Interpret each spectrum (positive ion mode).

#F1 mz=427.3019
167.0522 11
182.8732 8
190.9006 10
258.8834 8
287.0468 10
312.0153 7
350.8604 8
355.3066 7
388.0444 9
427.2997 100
Ion formula probably C22H44NaO6+. This scan alone may not settle the call. Observed at 9.6 min.

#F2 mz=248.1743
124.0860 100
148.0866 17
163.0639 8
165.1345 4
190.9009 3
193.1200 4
Low-mass fragments fit 124.0860 C6H10N3+. Formula candidates: C14H22N3O+ 0.46. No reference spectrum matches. Observed at 9.6 min.

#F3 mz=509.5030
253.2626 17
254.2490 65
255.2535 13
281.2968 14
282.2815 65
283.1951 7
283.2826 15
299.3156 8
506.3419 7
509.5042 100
Ion formula probably C32H65N2O2+. This scan alone may not settle the call. Observed at 9.7 min.

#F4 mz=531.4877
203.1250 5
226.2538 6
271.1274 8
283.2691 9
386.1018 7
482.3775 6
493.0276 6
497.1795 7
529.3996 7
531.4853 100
Ion formula probably C32H64N2NaO2+. This ion alone may not settle the call. Observed at 9.7 min.

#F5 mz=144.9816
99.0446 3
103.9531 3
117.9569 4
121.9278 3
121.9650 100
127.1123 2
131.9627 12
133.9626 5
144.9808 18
Reads as inorganic or metal-containing ion. Estimated probability 0.80. Observed at 9.7 min.

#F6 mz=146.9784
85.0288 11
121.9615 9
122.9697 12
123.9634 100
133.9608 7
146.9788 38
Reads as inorganic or metal-containing ion. Estimated probability 0.80. Observed at 9.8 min.

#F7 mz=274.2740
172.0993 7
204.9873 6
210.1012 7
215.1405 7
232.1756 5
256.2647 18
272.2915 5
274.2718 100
Composition C16H36NO2+; not identified further. Observed at 9.9 min.

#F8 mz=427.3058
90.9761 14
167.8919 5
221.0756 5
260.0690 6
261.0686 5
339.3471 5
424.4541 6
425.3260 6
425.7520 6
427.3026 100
Ion formula probably C25H39N4O2+. This scan alone may not settle the call. Observed at 10.0 min.

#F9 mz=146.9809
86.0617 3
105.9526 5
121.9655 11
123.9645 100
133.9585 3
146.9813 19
Reads as inorganic or metal-containing ion. Estimated probability 0.80. Observed at 10.0 min.

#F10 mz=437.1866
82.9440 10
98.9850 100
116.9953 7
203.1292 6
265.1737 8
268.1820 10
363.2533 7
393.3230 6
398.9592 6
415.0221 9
Formula candidates: C18H34N2O6PS+ 0.08. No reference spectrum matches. Observed at 10.1 min.

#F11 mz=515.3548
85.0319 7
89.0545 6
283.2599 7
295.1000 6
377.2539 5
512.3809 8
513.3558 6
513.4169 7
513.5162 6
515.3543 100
Ion formula probably C28H51O8+. This scan alone may not settle the call. Observed at 10.2 min.

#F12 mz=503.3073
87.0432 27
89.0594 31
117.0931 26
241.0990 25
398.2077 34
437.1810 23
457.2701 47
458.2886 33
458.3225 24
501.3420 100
Low-mass fragments fit 89.0594 C4H9O2+, 87.0432 C4H7O2+. Commonly read as 89.0594 (polyethylene glycol unit), though other structures fit. Formula: undetermined. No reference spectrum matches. Observed at 10.2 min.

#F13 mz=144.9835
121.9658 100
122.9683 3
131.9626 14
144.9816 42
Reads as inorganic or metal-containing ion. Estimated probability 0.80. Observed at 10.3 min.

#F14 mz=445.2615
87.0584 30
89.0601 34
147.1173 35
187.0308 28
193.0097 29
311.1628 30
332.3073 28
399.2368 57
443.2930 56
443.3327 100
Ion formula probably C27H33N4O2+. This scan alone may not settle the call. Observed at 10.3 min.

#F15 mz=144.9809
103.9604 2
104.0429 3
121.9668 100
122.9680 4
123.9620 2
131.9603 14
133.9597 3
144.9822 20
Reads as inorganic or metal-containing ion. Estimated probability 0.80. Observed at 10.4 min.

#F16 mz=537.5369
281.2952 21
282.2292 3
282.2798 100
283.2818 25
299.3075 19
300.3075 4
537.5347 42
Tentatively N-[2-(hexadecanoylamino)ethyl]hexadecanamide, CCCCCCCCCCCCCCCC(=O)NCCNC(=O)CCCCCCCCCCCCCCC or a related isomer (C34H68N2O2, [M+H]+). Likely class: Fatty Acyls. Estimated probability 0.68. Observed at 10.4 min.
Peak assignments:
- 537.5347 precursor
- 282.2798 C18H36NO+
- 281.2952 C18H37N2+
Candidates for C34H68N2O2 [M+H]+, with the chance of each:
- N-[2-(hexadecanoylamino)ethyl]hexadecanamide, CCCCCCCCCCCCCCCC(=O)NCCNC(=O)CCCCCCCCCCCCCCC (0.68)
- none of these (0.32)

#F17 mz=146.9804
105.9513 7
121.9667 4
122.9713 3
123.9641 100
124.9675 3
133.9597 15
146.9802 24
Reads as inorganic or metal-containing ion. Estimated probability 0.80. Observed at 10.4 min.

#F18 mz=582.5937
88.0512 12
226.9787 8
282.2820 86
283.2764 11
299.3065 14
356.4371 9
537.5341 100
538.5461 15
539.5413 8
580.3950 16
Ion formula probably C36H76N3O2+. This scan alone may not settle the call. Observed at 10.4 min.

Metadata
Instrument: maXis
Study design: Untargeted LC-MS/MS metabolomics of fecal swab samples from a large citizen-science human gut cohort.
Run type: blank
Data set: AmericanGut3K dataset
